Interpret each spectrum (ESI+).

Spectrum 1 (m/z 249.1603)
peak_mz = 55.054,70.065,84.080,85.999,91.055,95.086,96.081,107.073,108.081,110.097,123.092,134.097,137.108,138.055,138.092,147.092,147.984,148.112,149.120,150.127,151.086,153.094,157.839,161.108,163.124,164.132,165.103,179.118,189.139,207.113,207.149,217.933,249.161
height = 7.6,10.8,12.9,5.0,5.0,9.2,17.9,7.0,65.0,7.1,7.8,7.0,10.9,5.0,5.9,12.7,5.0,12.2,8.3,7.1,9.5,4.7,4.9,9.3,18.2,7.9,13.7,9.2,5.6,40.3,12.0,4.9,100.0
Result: Tentative composition C14H21N2O2+. It comes off at 262 s.
Peak formulas, by exact mass: 55.054 C4H7+ | 70.065 C4H8N+ | 84.080 C5H10N+ | 91.055 C7H7+ | 95.086 C7H11+ | 96.081 C6H10N+ | 107.073 C7H9N+• | 108.081 C7H10N+ | 110.097 C7H12N+ | 123.092 C7H11N2+ | 134.097 C9H12N+ | 137.108 C8H13N2+ | 138.055 C7H8NO2+ | 138.092 C8H12NO+ | 147.092 C9H11N2+ | 148.112 C10H14N+ | 149.120 C10H15N+• | 150.127 C10H16N+ (C4H5NO2 lost) | 151.086 C8H11N2O+ (C6H10O lost) | 161.108 C10H13N2+ (C4H8O2 lost) | 163.124 C10H15N2+ (C4H6O2 lost) | 165.103 C9H13N2O+ (C5H8O lost) | 179.118 C10H15N2O+ (C4H6O lost) | 189.139 C12H17N2+ (C2H4O2 lost) | 207.113 C11H15N2O2+ (C3H6 lost) | 207.149 C12H19N2O+ (C2H2O lost) | 249.161 C14H21N2O2+ precursor

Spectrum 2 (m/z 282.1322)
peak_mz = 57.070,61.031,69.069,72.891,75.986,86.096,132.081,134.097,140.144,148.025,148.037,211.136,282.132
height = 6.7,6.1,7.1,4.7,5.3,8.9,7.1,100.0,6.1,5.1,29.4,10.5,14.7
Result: Small ions: 140.144 C9H18N+, 134.097 C9H12N+, 132.081 C9H10N+, 86.096 C5H12N+, 69.069 C5H9+, 57.070 C4H9+. Tentative formulas, best first: C18H20NS+ (score 0.36, explains 65%); C12H21NNaO5+ (score 0.08, explains 70%). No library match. It comes off at 232 s.

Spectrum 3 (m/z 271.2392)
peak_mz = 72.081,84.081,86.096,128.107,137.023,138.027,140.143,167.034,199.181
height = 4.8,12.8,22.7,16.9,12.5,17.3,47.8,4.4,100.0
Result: Small ions: 140.143 C9H18N+, 128.107 C7H14NO+, 86.096 C5H12N+, 84.081 C5H10N+. Tentative formulas, best first: C15H31N2O2+ (score 0.47, explains 73%). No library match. It comes off at 202 s.

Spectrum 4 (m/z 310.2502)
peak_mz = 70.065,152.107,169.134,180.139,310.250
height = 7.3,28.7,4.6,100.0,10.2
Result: Small ions: 152.107 C9H14NO+, 70.065 C4H8N+. Tentative formulas, best first: C17H32N3O2+ (score 0.24, explains 84%). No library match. It comes off at 234 s.

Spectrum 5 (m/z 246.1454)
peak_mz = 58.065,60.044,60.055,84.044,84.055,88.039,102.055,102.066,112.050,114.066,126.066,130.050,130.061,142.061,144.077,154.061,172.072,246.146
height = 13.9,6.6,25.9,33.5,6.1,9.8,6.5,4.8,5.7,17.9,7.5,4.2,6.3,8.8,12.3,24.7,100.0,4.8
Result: C10H20N3O4+; most likely C10H19N3O4 as [M+H]+. No structure assigned. It comes off at 214 s.
Peak formulas, by exact mass: 58.065 C3H8N+ | 60.044 C2H6NO+ | 84.044 C4H6NO+ | 84.055 C3H6N3+ | 88.039 C3H6NO2+ | 102.055 C4H8NO2+ | 102.066 C3H8N3O+ | 112.050 C4H6N3O+ | 114.066 C4H8N3O+ | 126.066 C5H8N3O+ | 130.050 C5H8NO3+ | 130.061 C4H8N3O2+ | 142.061 C5H8N3O2+ | 144.077 C5H10N3O2+ | 172.072 C6H10N3O3+ (C4H10O lost) | 246.146 C10H20N3O4+ precursor

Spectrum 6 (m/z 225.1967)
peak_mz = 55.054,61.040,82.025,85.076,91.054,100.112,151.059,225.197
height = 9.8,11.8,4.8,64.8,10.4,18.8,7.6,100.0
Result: Tentatively Dicyclohexylurea, O=C(NC1CCCCC1)NC1CCCCC1 (C13H24N2O, [M+H]+). It comes off at 239 s.
Peak formulas, by exact mass: 55.054 C4H7+ | 85.076 C4H9N2+ | 91.054 C7H7+ | 100.112 C6H14N+ | 225.197 C13H25N2O+ precursor
Possible structures for C13H24N2O [M+H]+ (probability): 0.61 Dicyclohexylurea, O=C(NC1CCCCC1)NC1CCCCC1 | 0.39 other

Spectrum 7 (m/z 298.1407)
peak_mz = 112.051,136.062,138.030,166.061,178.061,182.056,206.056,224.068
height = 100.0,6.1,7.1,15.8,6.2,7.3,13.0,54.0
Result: Tentative formulas, best first: C13H20N3O5+ (score 0.73, explains 81%). If right, neutral C13H19N3O5, [M+H]+. Under C13H20N3O5+: peaks explained: 182.056 C7H8N3O3+, 178.061 C8H8N3O2+, 166.061 C7H8N3O2+, 138.030 C5H4N3O2+, 112.051 C4H6N3O+. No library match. It comes off at 217 s.

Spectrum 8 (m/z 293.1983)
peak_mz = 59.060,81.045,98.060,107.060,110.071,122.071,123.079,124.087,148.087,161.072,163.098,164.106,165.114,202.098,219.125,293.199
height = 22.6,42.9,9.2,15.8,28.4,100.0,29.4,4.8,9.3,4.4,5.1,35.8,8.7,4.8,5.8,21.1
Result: Small ions: 163.098 C8H11N4+, 148.087 C8H10N3+, 122.071 C6H8N3+, 110.071 C5H8N3+, 107.060 C6H7N2+, 98.060 C5H8NO+, 81.045 C4H5N2+, 59.060 C2H7N2+. Tentative formulas, best first: C15H25N4O2+ (score 0.25, explains 93%). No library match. It comes off at 260 s.

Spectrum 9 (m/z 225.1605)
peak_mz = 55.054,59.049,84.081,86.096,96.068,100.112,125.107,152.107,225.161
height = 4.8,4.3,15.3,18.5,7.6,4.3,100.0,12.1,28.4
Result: Tentative composition C12H21N2O2+. It comes off at 209 s.
Peak formulas, by exact mass: 55.054 C4H7+ | 59.049 C3H7O+ | 84.081 C5H10N+ | 86.096 C5H12N+ | 100.112 C6H14N+ | 125.107 C7H13N2+ | 152.107 C9H14NO+ (C3H7NO lost) | 225.161 C12H21N2O2+ precursor

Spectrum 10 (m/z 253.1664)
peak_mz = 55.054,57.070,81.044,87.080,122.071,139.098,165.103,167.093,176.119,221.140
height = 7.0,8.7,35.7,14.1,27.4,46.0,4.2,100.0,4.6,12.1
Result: C12H21N4O2+; most likely C12H20N4O2 as [M+H]+. No structure assigned. It comes off at 224 s.
Peak formulas, by exact mass: 55.054 C4H7+ | 57.070 C4H9+ | 81.044 C4H5N2+ | 87.080 C5H11O+ | 122.071 C6H8N3+ | 139.098 C6H11N4+ | 165.103 C9H13N2O+ (C3H8N2O lost) | 167.093 C7H11N4O+ (C5H10O lost) | 176.119 C10H14N3+ (C2H7NO2 lost)

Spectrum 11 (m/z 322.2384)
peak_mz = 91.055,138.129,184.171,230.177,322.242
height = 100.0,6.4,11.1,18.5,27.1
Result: Ion formula C19H32NO3+; adduct and structure open. A better scan would help confirm this. It comes off at 281 s.
Peak formulas, by exact mass: 91.055 C7H7+

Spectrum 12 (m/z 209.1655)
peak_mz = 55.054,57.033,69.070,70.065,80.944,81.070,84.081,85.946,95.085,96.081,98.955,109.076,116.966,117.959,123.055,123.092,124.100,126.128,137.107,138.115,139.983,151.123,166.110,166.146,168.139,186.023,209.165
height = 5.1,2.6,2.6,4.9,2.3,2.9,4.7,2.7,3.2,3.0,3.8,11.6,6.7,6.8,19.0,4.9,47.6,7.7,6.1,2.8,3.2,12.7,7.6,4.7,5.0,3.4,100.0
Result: C12H21N2O+; most likely C12H20N2O as [M+H]+. No structure assigned. It comes off at 244 s.
Peak formulas, by exact mass: 55.054 C4H7+ | 57.033 C3H5O+ | 69.070 C5H9+ | 70.065 C4H8N+ | 81.070 C6H9+ | 84.081 C5H10N+ | 95.085 C7H11+ | 96.081 C6H10N+ | 109.076 C6H9N2+ | 123.055 C6H7N2O+ (C6H14 lost) | 123.092 C7H11N2+ (C5H10O lost) | 126.128 C8H16N+ (C4H5NO lost) | 137.107 C8H13N2+ (C4H8O lost) | 151.123 C9H15N2+ (C3H6O lost) | 166.110 C9H14N2O+• | 168.139 C10H18NO+ (C2H3N lost) | 209.165 C12H21N2O+ precursor

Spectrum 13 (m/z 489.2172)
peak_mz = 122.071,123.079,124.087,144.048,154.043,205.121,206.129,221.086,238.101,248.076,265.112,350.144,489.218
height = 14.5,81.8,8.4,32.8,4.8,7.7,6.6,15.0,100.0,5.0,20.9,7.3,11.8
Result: Small ions: 124.087 C6H10N3+, 122.071 C6H8N3+. Tentative formulas, best first: C24H33N4O5S+ (score 0.09, explains 94%). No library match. It comes off at 273 s.

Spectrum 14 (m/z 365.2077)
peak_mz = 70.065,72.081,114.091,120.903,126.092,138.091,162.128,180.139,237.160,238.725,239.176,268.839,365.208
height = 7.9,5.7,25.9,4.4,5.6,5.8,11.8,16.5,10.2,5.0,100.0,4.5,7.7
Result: Neutral losses: C8H13NO5 to 162.128. Tentative formulas, best first: C19H29N2O5+ (score 0.85, explains 85%). If right, neutral C19H28N2O5, [M+H]+. Under C19H29N2O5+: main product ions: 239.176 C13H23N2O2+, 237.160 C13H21N2O2+, 180.139 C11H18NO+, 162.128 C11H16N+, 138.091 C8H12NO+, 126.092 C7H12NO+, 114.091 C6H12NO+, 72.081 C4H10N+, 70.065 C4H8N+. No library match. It comes off at 230 s.

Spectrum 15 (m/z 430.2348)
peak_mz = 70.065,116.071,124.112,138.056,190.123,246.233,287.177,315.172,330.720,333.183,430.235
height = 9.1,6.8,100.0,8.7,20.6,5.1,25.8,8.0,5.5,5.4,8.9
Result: Small ions: 124.112 C8H14N+, 116.071 C5H10NO2+, 70.065 C4H8N+. Formula: undetermined. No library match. It comes off at 220 s.

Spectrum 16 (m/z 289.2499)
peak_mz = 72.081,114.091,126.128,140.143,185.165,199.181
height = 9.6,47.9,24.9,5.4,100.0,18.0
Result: Small ions: 140.143 C9H18N+, 126.128 C8H16N+, 114.091 C6H12NO+, 72.081 C4H10N+. Tentative formulas, best first: C15H33N2O3+ (score 0.37, explains 91%). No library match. It comes off at 201 s.

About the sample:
Source: Escherichia coli
Acquired on: Orbitrap ID-X
Extract: butanol
Genotype: empty vector control
Method: Orbitrap ID-X LC-MS/MS
Study: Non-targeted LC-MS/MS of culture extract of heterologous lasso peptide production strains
Tags: Lasso Peptides, Heterologous Production, Natural Products
Accession: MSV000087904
